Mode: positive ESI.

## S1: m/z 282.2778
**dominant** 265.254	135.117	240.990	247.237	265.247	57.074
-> Ion formula probably C18H36NO+. Observed at 3.4 min.

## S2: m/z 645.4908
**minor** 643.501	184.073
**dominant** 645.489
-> Ion formula probably C35H70N2O6P+. This scan alone may not settle the call. Observed at 5.4 min.

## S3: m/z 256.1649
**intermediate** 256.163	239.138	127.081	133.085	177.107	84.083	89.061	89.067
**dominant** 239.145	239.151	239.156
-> Ion formula probably C12H22N3O3+. This spectrum alone may not be enough to confirm it. Some main peaks are unassigned, so the spectrum may be mixed. Observed at 17.7 min.

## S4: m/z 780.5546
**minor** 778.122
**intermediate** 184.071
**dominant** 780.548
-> Ion formula probably C44H79NO8P+. Observed at 8.2 min.

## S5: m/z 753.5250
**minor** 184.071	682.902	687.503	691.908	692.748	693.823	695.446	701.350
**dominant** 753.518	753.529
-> Ion formula probably C42H75NO8P+. The selected precursor is its M+1 isotope peak. Observed at 6.8 min.

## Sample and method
Sample origin: Homo sapiens
Preparation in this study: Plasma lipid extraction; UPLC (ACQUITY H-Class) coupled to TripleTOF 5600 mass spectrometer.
This injection: clinical group: cervical intraepithelial neoplasia grade 2/3; material: plasma
Title: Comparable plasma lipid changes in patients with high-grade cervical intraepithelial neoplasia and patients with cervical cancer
Tags: Cervical cancer, Lipid metabolism
